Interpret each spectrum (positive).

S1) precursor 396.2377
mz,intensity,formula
181.1221,100,C11H17O2+
163.1116,47,C11H15O+
125.0597,15,C7H9O2+
351.1795,13,C19H27O6+ (C2H7N lost)
217.1223,8,C14H17O2+
121.1012,7,C9H13+
182.1255,6,
Ion C21H34NO6+, likely [M+NH4]+ of C21H30O6; structure open. Eluted at 174 s.

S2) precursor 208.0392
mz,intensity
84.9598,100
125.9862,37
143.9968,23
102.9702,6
Reads as inorganic or metal-containing ion. Eluted at 170 s.

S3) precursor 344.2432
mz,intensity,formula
89.0598,100,
133.0860,50,
153.0910,27,C9H13O2+
81.0700,23,C6H9+
121.1013,23,C9H13+
79.0543,13,C6H7+
107.0855,12,C8H11+
105.0702,11,C8H9+
93.0698,11,C7H9+
131.0858,10,C10H11+
327.1999,10,
91.0541,9,C7H7+
125.0965,9,C8H13O+
157.1012,9,C12H13+
Composition C18H34NO5+; not identified further. A better scan would help confirm this. Eluted at 171 s.

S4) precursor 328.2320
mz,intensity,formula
89.0597,100,C4H9O2+
133.0858,52,C6H13O3+
73.0286,38,C3H5O2+
283.1730,17,
90.0629,6,
177.1124,6,C8H17O4+
87.0441,5,C4H7O2+
315.7318,5,
229.9371,5,
80.1110,4,
Tentatively CCOCCOCCOCCOCCOCCOCCO (C14H30O7, [M+NH4]+). Eluted at 169 s.
Ranked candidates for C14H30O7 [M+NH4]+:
- 0.59 CCOCCOCCOCCOCCOCCOCCO
- 0.41 something else

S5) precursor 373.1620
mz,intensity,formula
373.1616,100,C19H26NaO6+ (precursor)
163.1117,61,C11H15O+
181.1223,32,C11H17O2+
125.0598,27,C7H9O2+
89.0598,18,C4H9O2+
73.0288,13,C3H5O2+
83.0494,7,C5H7O+
57.0704,7,C4H9+
81.0701,6,C6H9+
95.0492,6,C6H7O+
109.0646,4,C7H9O+
121.1016,4,C9H13+
238.0589,3,
97.0646,3,C6H9O+
Tentative composition C19H26NaO6+. Another ion of the same compound would help confirm this. Eluted at 175 s.

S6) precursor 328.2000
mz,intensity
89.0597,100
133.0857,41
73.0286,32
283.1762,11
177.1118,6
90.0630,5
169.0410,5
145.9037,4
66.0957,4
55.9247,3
By mass alone: 89.0597 C4H9O2+, 73.0286 C3H5O2+. No formula scored well. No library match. Eluted at 172 s.

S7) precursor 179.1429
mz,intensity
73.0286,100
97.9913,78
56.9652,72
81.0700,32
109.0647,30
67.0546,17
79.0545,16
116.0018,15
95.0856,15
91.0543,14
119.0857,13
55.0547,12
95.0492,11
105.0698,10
Composition C12H19O+; not identified further. Some main peaks are unassigned, so the spectrum may be mixed. Eluted at 167 s.

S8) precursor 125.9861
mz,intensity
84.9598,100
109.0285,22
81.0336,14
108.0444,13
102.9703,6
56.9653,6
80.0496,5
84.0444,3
Likely calcium adduct ion: CaC3H4NO2+. Eluted at 167 s.

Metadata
Source given for the study: environmental samples
MS platform: Q Exactive
Preparation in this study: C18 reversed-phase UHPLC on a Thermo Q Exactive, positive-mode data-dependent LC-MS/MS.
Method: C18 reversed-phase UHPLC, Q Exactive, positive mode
Project: EMP 500 Metabolomics
Tags: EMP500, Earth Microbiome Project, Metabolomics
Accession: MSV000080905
